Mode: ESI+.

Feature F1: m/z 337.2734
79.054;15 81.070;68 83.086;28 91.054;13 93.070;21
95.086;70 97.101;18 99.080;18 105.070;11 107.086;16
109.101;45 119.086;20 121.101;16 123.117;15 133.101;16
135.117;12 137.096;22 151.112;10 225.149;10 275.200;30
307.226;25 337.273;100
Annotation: A weak lead: MG 18:2, C21H38O4, [M+H-H2O]+. Confidence 0.57. RT 309 s.
Fragment ions: 79.054 = C6H7+; 81.070 = C6H9+; 83.086 = C6H11+; 91.054 = C7H7+; 93.070 = C7H9+; 95.086 = C7H11+; 97.101 = C7H13+; 99.080 = C6H11O+; 105.070 = C8H9+; 107.086 = C8H11+; 109.101 = C8H13+; 119.086 = C9H11+; 121.101 = C9H13+; 123.117 = C9H15+; 133.101 = C10H13+; 135.117 = C10H15+; 137.096 = C9H13O+; 151.112 = C10H15O+; 225.149 = C13H21O3+; 275.200 = C18H27O2+ (loss of C3H10O); 307.226 = C19H31O3+ (loss of C2H6); 337.273 = C21H37O3+ precursor

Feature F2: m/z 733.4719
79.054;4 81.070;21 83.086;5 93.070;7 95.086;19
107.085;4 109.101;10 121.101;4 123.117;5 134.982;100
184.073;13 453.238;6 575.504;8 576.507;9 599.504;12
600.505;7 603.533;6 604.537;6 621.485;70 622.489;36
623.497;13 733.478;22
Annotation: Small ions: 109.101 C8H13+, 95.086 C7H11+, 93.070 C7H9+, 81.070 C6H9+. RT 336 s.

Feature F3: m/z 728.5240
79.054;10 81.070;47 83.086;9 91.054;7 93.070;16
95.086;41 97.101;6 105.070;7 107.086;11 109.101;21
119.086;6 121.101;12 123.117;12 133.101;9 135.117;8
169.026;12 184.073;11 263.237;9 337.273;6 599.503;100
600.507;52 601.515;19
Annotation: [M+NH4]+ of C40H71O8P; probably CCCCCC=CCC=CCCCCCCCC(=O)OCC(COP(=O)(O)OC)OC(=O)CCCCCCCC=CCC=CCCCCC or a near isomer. Confidence 0.72. RT 324 s.
Possible structures for C40H71O8P [M+NH4]+ (probability): 0.72 CCCCCC=CCC=CCCCCCCCC(=O)OCC(COP(=O)(O)OC)OC(=O)CCCCCCCC=CCC=CCCCCC; 0.03 CCC=CCC=CCC=CCCCCCCCCCC(=O)OC(COC(=O)CCCCCCCC=CCCCCCC)COP(=O)(O)OC; 0.25 something else
Fragment ions: 79.054 = C6H7+; 81.070 = C6H9+; 83.086 = C6H11+; 91.054 = C7H7+; 93.070 = C7H9+; 95.086 = C7H11+; 97.101 = C7H13+; 105.070 = C8H9+; 107.086 = C8H11+; 109.101 = C8H13+; 119.086 = C9H11+; 121.101 = C9H13+; 123.117 = C9H15+; 133.101 = C10H13+; 135.117 = C10H15+; 169.026 = C4H10O5P+; 184.073 = C5H15NO4P+; 263.237 = C18H31O+; 337.273 = C21H37O3+; 599.503 = C39H67O4+

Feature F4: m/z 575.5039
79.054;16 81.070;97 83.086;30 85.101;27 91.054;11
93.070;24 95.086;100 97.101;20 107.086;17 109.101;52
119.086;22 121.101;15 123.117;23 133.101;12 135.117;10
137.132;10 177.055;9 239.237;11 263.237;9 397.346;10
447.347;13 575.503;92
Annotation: Ranked ion formulas (unconfirmed): C37H67O4+, score 0.75. If C37H67O4+: fragment formulas: 447.347 C28H47O4+, 263.237 C18H31O+, 239.237 C16H31O+, 177.055 C10H9O3+, 137.132 C10H17+, 135.117 C10H15+, 133.101 C10H13+, 123.117 C9H15+, 121.101 C9H13+, 119.086 C9H11+, 109.101 C8H13+, 107.086 C8H11+, 97.101 C7H13+, 95.086 C7H11+, 93.070 C7H9+, 91.054 C7H7+, 85.101 C6H13+, 83.086 C6H11+, 81.070 C6H9+, 79.054 C6H7+. RT 338 s.

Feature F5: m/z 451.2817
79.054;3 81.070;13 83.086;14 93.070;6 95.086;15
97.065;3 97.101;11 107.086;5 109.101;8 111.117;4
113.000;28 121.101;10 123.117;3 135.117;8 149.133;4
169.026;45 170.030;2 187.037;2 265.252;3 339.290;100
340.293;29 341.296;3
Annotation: [M+H]+ of C22H43O7P; a weak lead is CCCCCCCCC=CCCCCCCCC(=O)OCC(O)COP(=O)(O)OC or something close to it. Class: Glycerophospholipids. Confidence 0.63. RT 328 s.
Possible structures for C22H43O7P [M+H]+ (probability): 0.63 CCCCCCCCC=CCCCCCCCC(=O)OCC(O)COP(=O)(O)OC; 0.08 CCCCCCCCC=CCCCCCCCC(=O)OC(CO)COP(=O)(O)OC; 0.29 something else
Fragment ions: 81.070 = C6H9+; 83.086 = C6H11+; 93.070 = C7H9+; 95.086 = C7H11+; 97.101 = C7H13+; 107.086 = C8H11+; 109.101 = C8H13+; 113.000 = CH6O4P+; 121.101 = C9H13+; 135.117 = C10H15+; 169.026 = C4H10O5P+; 339.290 = C21H39O3+

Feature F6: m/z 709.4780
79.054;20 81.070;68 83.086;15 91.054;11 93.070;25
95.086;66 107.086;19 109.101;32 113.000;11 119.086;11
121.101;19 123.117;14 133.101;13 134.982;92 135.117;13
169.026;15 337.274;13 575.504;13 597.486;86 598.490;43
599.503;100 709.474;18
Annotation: Ion C38H71NaO8P+, likely [M+Na]+ of C38H71O8P; structure open. Class: Glycerophospholipids. Confidence 0.94. RT 318 s.
Possible structures for C38H71O8P [M+Na]+ (probability): 0.30 CCCCCC=CCC=CCCCCCCCC(=O)OC(COC(=O)CCCCCCCCCCCCCCC)COP(=O)(O)OC; 0.07 CCCC=CCC=CCCCCCCCC(=O)OC(COC(=O)CCCCCCCCCCCCCCCCC)COP(=O)(O)OC; 0.63 something else
Fragment ions: 79.054 = C6H7+; 81.070 = C6H9+; 83.086 = C6H11+; 91.054 = C7H7+; 93.070 = C7H9+; 95.086 = C7H11+; 107.086 = C8H11+; 109.101 = C8H13+; 119.086 = C9H11+; 121.101 = C9H13+; 123.117 = C9H15+; 133.101 = C10H13+; 134.982 = CH5NaO4P+; 135.117 = C10H15+; 337.274 = C21H37O3+; 599.503 = C37H68NaO4+; 709.474 = C38H71NaO8P+ precursor

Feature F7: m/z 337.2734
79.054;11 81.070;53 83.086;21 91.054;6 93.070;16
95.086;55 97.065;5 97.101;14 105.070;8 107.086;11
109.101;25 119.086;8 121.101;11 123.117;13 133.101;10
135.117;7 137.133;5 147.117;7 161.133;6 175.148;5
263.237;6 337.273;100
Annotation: A weak lead: MG 18:2, C21H38O4, [M+H-H2O]+. Confidence 0.58. RT 315 s.
Fragment ions: 79.054 = C6H7+; 81.070 = C6H9+; 83.086 = C6H11+; 91.054 = C7H7+; 93.070 = C7H9+; 95.086 = C7H11+; 97.065 = C6H9O+; 97.101 = C7H13+; 105.070 = C8H9+; 107.086 = C8H11+; 109.101 = C8H13+; 119.086 = C9H11+; 121.101 = C9H13+; 123.117 = C9H15+; 133.101 = C10H13+; 135.117 = C10H15+; 137.133 = C10H17+; 147.117 = C11H15+; 161.133 = C12H17+; 175.148 = C13H19+; 263.237 = C18H31O+ (loss of C3H6O2); 337.273 = C21H37O3+ precursor

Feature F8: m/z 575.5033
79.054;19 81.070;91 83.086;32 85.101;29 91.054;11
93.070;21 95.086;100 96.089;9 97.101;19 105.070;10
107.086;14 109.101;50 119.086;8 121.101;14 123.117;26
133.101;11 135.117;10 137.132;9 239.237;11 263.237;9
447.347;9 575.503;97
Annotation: Best ion formula, uncertain: C37H67O4+. The call may need more than this one scan. Confidence 0.62. RT 332 s.
Fragment ions: 79.054 = C6H7+; 81.070 = C6H9+; 83.086 = C6H11+; 85.101 = C6H13+; 91.054 = C7H7+; 93.070 = C7H9+; 95.086 = C7H11+; 97.101 = C7H13+; 105.070 = C8H9+; 107.086 = C8H11+; 109.101 = C8H13+; 119.086 = C9H11+; 121.101 = C9H13+; 123.117 = C9H15+; 133.101 = C10H13+; 135.117 = C10H15+; 137.132 = C10H17+; 239.237 = C16H31O+; 263.237 = C18H31O+; 447.347 = C28H47O4+; 575.503 = C37H67O4+ precursor

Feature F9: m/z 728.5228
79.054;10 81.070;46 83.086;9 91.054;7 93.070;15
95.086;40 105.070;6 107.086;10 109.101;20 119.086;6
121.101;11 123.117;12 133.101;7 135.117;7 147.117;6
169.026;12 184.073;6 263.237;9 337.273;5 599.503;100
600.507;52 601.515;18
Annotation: Best ion formula, uncertain: C40H75NO8P+. Confidence 0.79. RT 335 s.
Fragment ions: 79.054 = C6H7+; 81.070 = C6H9+; 83.086 = C6H11+; 91.054 = C7H7+; 93.070 = C7H9+; 95.086 = C7H11+; 105.070 = C8H9+; 107.086 = C8H11+; 109.101 = C8H13+; 119.086 = C9H11+; 121.101 = C9H13+; 123.117 = C9H15+; 133.101 = C10H13+; 135.117 = C10H15+; 147.117 = C11H15+; 169.026 = C4H10O5P+; 184.073 = C5H15NO4P+; 263.237 = C18H31O+; 337.273 = C21H37O3+; 599.503 = C39H67O4+

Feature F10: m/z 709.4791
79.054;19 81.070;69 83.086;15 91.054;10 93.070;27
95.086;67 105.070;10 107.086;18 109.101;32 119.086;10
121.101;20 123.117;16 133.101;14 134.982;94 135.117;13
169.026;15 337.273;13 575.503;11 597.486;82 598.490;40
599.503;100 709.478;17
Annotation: Ion C38H71NaO8P+, likely [M+Na]+ of C38H71O8P; structure open. Class: Glycerophospholipids. Confidence 0.94. RT 324 s.
Possible structures for C38H71O8P [M+Na]+ (probability): 0.30 CCCCCC=CCC=CCCCCCCCC(=O)OC(COC(=O)CCCCCCCCCCCCCCC)COP(=O)(O)OC; 0.07 CCCC=CCC=CCCCCCCCC(=O)OC(COC(=O)CCCCCCCCCCCCCCCCC)COP(=O)(O)OC; 0.63 something else
Fragment ions: 79.054 = C6H7+; 81.070 = C6H9+; 83.086 = C6H11+; 91.054 = C7H7+; 93.070 = C7H9+; 95.086 = C7H11+; 105.070 = C8H9+; 107.086 = C8H11+; 109.101 = C8H13+; 119.086 = C9H11+; 121.101 = C9H13+; 123.117 = C9H15+; 133.101 = C10H13+; 134.982 = CH5NaO4P+; 135.117 = C10H15+; 599.503 = C37H68NaO4+; 709.478 = C38H71NaO8P+ precursor

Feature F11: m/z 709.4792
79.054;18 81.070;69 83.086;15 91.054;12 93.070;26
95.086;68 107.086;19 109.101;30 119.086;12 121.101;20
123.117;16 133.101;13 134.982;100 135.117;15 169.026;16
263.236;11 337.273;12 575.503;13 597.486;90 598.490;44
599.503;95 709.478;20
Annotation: Ion C38H71NaO8P+, likely [M+Na]+ of C38H71O8P; structure open. Class: Glycerophospholipids. Confidence 0.94. RT 330 s.
Possible structures for C38H71O8P [M+Na]+ (probability): 0.30 CCCCCC=CCC=CCCCCCCCC(=O)OC(COC(=O)CCCCCCCCCCCCCCC)COP(=O)(O)OC; 0.07 CCCC=CCC=CCCCCCCCC(=O)OC(COC(=O)CCCCCCCCCCCCCCCCC)COP(=O)(O)OC; 0.63 something else
Fragment ions: 79.054 = C6H7+; 81.070 = C6H9+; 83.086 = C6H11+; 91.054 = C7H7+; 93.070 = C7H9+; 95.086 = C7H11+; 107.086 = C8H11+; 109.101 = C8H13+; 119.086 = C9H11+; 121.101 = C9H13+; 123.117 = C9H15+; 133.101 = C10H13+; 134.982 = CH5NaO4P+; 135.117 = C10H15+; 599.503 = C37H68NaO4+; 709.478 = C38H71NaO8P+ precursor

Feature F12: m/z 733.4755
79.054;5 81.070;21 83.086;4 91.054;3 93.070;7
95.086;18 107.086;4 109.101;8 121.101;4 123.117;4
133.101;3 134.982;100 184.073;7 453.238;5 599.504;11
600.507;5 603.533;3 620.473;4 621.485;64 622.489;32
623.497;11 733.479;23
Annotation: [M+Na]+ of C40H71O8P; a weak lead is CCCCCC=CCC=CCCCCCCCC(=O)OCC(COP(=O)(O)OC)OC(=O)CCCCCCCC=CCC=CCCCCC or something close to it. A better scan would help confirm this. Confidence 0.57. RT 331 s.
Possible structures for C40H71O8P [M+Na]+ (probability): 0.57 CCCCCC=CCC=CCCCCCCCC(=O)OCC(COP(=O)(O)OC)OC(=O)CCCCCCCC=CCC=CCCCCC; 0.03 CCC=CCC=CCC=CCCCCCCCCCC(=O)OC(COC(=O)CCCCCCCC=CCCCCCC)COP(=O)(O)OC; 0.40 something else
Fragment ions: 79.054 = C6H7+; 81.070 = C6H9+; 93.070 = C7H9+; 95.086 = C7H11+; 107.086 = C8H11+; 109.101 = C8H13+; 121.101 = C9H13+; 123.117 = C9H15+; 134.982 = CH5NaO4P+; 733.479 = C40H71NaO8P+ precursor

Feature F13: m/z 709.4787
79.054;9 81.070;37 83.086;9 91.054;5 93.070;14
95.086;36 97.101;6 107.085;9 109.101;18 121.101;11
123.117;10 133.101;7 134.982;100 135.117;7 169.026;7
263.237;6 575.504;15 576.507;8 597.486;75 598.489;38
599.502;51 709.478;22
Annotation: Ion C38H71NaO8P+, likely [M+Na]+ of C38H71O8P; structure open. Class: Glycerophospholipids. A better scan would help confirm this. Confidence 0.87. RT 336 s.
Possible structures for C38H71O8P [M+Na]+ (probability): 0.15 CCCCCC=CCC=CCCCCCCCC(=O)OC(COC(=O)CCCCCCCCCCCCCCC)COP(=O)(O)OC; 0.03 CCCCCCC=CCC=CCCCCCCCC(=O)OC(COC(=O)CCCCCCCCCCCCCC)COP(=O)(O)OC; 0.03 CCCCC=CCC=CCCCCCCCC(=O)OC(COC(=O)CCCCCCCCCCCCCCCC)COP(=O)(O)OC; 0.79 something else
Fragment ions: 79.054 = C6H7+; 81.070 = C6H9+; 83.086 = C6H11+; 91.054 = C7H7+; 93.070 = C7H9+; 95.086 = C7H11+; 97.101 = C7H13+; 107.085 = C8H11+; 109.101 = C8H13+; 121.101 = C9H13+; 123.117 = C9H15+; 133.101 = C10H13+; 134.982 = CH5NaO4P+; 135.117 = C10H15+; 263.237 = C18H31O+; 599.502 = C37H68NaO4+; 709.478 = C38H71NaO8P+ precursor

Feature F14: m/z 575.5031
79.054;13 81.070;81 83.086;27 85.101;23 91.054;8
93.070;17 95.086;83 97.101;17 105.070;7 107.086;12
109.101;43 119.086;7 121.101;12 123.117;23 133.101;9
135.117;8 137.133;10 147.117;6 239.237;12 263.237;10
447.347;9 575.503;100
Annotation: Best ion formula, uncertain: C37H67O4+. RT 326 s.
Fragment ions: 79.054 = C6H7+; 81.070 = C6H9+; 83.086 = C6H11+; 85.101 = C6H13+; 91.054 = C7H7+; 93.070 = C7H9+; 95.086 = C7H11+; 97.101 = C7H13+; 105.070 = C8H9+; 107.086 = C8H11+; 109.101 = C8H13+; 119.086 = C9H11+; 121.101 = C9H13+; 123.117 = C9H15+; 133.101 = C10H13+; 135.117 = C10H15+; 137.133 = C10H17+; 147.117 = C11H15+; 239.237 = C16H31O+; 263.237 = C18H31O+; 447.347 = C28H47O4+; 575.503 = C37H67O4+ precursor

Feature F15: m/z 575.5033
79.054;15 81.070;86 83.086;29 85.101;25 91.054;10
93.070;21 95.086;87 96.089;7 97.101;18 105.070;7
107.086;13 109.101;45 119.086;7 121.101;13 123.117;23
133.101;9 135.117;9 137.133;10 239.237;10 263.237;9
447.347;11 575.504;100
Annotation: Best ion formula, uncertain: C37H67O4+. RT 321 s.
Fragment ions: 79.054 = C6H7+; 81.070 = C6H9+; 83.086 = C6H11+; 85.101 = C6H13+; 91.054 = C7H7+; 93.070 = C7H9+; 95.086 = C7H11+; 97.101 = C7H13+; 105.070 = C8H9+; 107.086 = C8H11+; 109.101 = C8H13+; 119.086 = C9H11+; 121.101 = C9H13+; 123.117 = C9H15+; 133.101 = C10H13+; 135.117 = C10H15+; 137.133 = C10H17+; 239.237 = C16H31O+; 263.237 = C18H31O+; 447.347 = C28H47O4+; 575.504 = C37H67O4+ precursor

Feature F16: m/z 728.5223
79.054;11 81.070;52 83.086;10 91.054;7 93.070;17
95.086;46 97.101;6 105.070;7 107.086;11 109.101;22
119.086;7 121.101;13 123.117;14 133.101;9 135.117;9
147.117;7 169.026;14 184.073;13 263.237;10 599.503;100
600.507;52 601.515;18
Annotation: Best ion formula, uncertain: C40H75NO8P+. Confidence 0.85. RT 329 s.
Fragment ions: 79.054 = C6H7+; 81.070 = C6H9+; 83.086 = C6H11+; 91.054 = C7H7+; 93.070 = C7H9+; 95.086 = C7H11+; 97.101 = C7H13+; 105.070 = C8H9+; 107.086 = C8H11+; 109.101 = C8H13+; 119.086 = C9H11+; 121.101 = C9H13+; 123.117 = C9H15+; 133.101 = C10H13+; 135.117 = C10H15+; 147.117 = C11H15+; 169.026 = C4H10O5P+; 184.073 = C5H15NO4P+; 263.237 = C18H31O+; 599.503 = C39H67O4+

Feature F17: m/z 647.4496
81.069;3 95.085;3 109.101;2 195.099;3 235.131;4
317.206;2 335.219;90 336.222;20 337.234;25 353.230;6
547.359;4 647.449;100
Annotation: Best ion formula, uncertain: C36H64NaO8+. Confidence 0.80. RT 329 s.
Fragment ions: 235.131 = C12H20NaO3+; 335.219 = C18H32NaO4+; 337.234 = C18H34NaO4+; 353.230 = C18H34NaO5+; 547.359 = C30H52NaO7+; 647.449 = C36H64NaO8+ precursor

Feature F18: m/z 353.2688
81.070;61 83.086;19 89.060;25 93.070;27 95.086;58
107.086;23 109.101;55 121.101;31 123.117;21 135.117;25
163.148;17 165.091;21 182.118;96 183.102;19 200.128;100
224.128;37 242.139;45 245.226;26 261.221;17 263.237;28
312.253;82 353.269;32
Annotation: Ion C21H37O4+, likely [M+H]+ of C21H36O4; structure open. A better scan would help confirm this. Confidence 0.76. RT 312 s.
Fragment ions: 81.070 = C6H9+; 83.086 = C6H11+; 93.070 = C7H9+; 95.086 = C7H11+; 107.086 = C8H11+; 109.101 = C8H13+; 121.101 = C9H13+; 123.117 = C9H15+; 135.117 = C10H15+; 163.148 = C12H19+; 165.091 = C10H13O2+; 183.102 = C10H15O3+; 245.226 = C18H29+; 261.221 = C18H29O+ (loss of C3H8O3); 263.237 = C18H31O+ (loss of C3H6O3); 353.269 = C21H37O4+ precursor

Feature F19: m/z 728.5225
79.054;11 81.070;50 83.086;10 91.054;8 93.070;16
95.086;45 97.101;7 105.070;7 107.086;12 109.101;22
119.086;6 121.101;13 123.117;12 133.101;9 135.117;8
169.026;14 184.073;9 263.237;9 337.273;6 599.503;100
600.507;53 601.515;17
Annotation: [M+NH4]+ of C40H71O8P; probably CCCCCC=CCC=CCCCCCCCC(=O)OCC(COP(=O)(O)OC)OC(=O)CCCCCCCC=CCC=CCCCCC or a near isomer. Confidence 0.72. RT 318 s.
Possible structures for C40H71O8P [M+NH4]+ (probability): 0.72 CCCCCC=CCC=CCCCCCCCC(=O)OCC(COP(=O)(O)OC)OC(=O)CCCCCCCC=CCC=CCCCCC; 0.03 CCC=CCC=CCC=CCCCCCCCCCC(=O)OC(COC(=O)CCCCCCCC=CCCCCCC)COP(=O)(O)OC; 0.25 something else
Fragment ions: 79.054 = C6H7+; 81.070 = C6H9+; 83.086 = C6H11+; 91.054 = C7H7+; 93.070 = C7H9+; 95.086 = C7H11+; 97.101 = C7H13+; 105.070 = C8H9+; 107.086 = C8H11+; 109.101 = C8H13+; 119.086 = C9H11+; 121.101 = C9H13+; 123.117 = C9H15+; 133.101 = C10H13+; 135.117 = C10H15+; 169.026 = C4H10O5P+; 184.073 = C5H15NO4P+; 263.237 = C18H31O+; 337.273 = C21H37O3+; 599.503 = C39H67O4+

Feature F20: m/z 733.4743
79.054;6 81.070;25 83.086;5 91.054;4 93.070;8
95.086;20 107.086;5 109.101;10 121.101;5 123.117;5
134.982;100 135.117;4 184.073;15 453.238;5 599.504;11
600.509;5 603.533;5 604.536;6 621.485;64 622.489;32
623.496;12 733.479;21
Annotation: [M+Na]+ of C40H71O8P; a weak lead is CCCCCC=CCC=CCCCCCCCC(=O)OCC(COP(=O)(O)OC)OC(=O)CCCCCCCC=CCC=CCCCCC or something close to it. A better scan would help confirm this. Confidence 0.57. RT 324 s.
Possible structures for C40H71O8P [M+Na]+ (probability): 0.57 CCCCCC=CCC=CCCCCCCCC(=O)OCC(COP(=O)(O)OC)OC(=O)CCCCCCCC=CCC=CCCCCC; 0.03 CCC=CCC=CCC=CCCCCCCCCCC(=O)OC(COC(=O)CCCCCCCC=CCCCCCC)COP(=O)(O)OC; 0.40 something else
Fragment ions: 79.054 = C6H7+; 81.070 = C6H9+; 83.086 = C6H11+; 91.054 = C7H7+; 93.070 = C7H9+; 95.086 = C7H11+; 107.086 = C8H11+; 109.101 = C8H13+; 121.101 = C9H13+; 123.117 = C9H15+; 134.982 = CH5NaO4P+; 184.073 = C9H12O4+•; 603.533 = C39H71O4+; 733.479 = C40H71NaO8P+ precursor

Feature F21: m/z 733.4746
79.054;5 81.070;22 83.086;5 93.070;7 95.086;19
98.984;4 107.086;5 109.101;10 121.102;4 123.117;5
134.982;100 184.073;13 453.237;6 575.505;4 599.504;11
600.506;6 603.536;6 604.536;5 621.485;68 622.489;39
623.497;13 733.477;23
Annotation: [M+Na]+ of C40H71O8P; a weak lead is CCCCCC=CCC=CCCCCCCCC(=O)OCC(COP(=O)(O)OC)OC(=O)CCCCCCCC=CCC=CCCCCC or something close to it. A better scan would help confirm this. Confidence 0.56. RT 318 s.
Possible structures for C40H71O8P [M+Na]+ (probability): 0.56 CCCCCC=CCC=CCCCCCCCC(=O)OCC(COP(=O)(O)OC)OC(=O)CCCCCCCC=CCC=CCCCCC; 0.03 CCC=CCC=CCC=CCCCCCCCCCC(=O)OC(COC(=O)CCCCCCCC=CCCCCCC)COP(=O)(O)OC; 0.41 something else
Fragment ions: 79.054 = C6H7+; 81.070 = C6H9+; 83.086 = C6H11+; 93.070 = C7H9+; 95.086 = C7H11+; 107.086 = C8H11+; 109.101 = C8H13+; 121.102 = C9H13+; 123.117 = C9H15+; 134.982 = CH5NaO4P+; 184.073 = C9H12O4+•; 453.237 = C22H39NaO6P+; 575.505 = C37H67O4+; 603.536 = C39H71O4+; 733.477 = C40H71NaO8P+ precursor

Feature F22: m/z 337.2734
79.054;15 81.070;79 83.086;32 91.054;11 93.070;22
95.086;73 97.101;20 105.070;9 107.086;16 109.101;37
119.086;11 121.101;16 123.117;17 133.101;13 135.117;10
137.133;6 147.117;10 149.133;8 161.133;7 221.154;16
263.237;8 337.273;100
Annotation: A weak lead: MG 18:2, C21H38O4, [M+H-H2O]+. Confidence 0.58. RT 331 s.
Fragment ions: 79.054 = C6H7+; 81.070 = C6H9+; 83.086 = C6H11+; 91.054 = C7H7+; 93.070 = C7H9+; 95.086 = C7H11+; 97.101 = C7H13+; 105.070 = C8H9+; 107.086 = C8H11+; 109.101 = C8H13+; 119.086 = C9H11+; 121.101 = C9H13+; 123.117 = C9H15+; 133.101 = C10H13+; 135.117 = C10H15+; 137.133 = C10H17+; 147.117 = C11H15+; 149.133 = C11H17+; 161.133 = C12H17+; 221.154 = C14H21O2+; 263.237 = C18H31O+ (loss of C3H6O2); 337.273 = C21H37O3+ precursor

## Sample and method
Species: Zea mays
Mass spectrometer: Q-Exactive
Preparation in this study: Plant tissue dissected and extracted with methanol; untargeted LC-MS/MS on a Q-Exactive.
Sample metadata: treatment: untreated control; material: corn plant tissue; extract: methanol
Data set: Corn-Bacillus Interaction V
Tags: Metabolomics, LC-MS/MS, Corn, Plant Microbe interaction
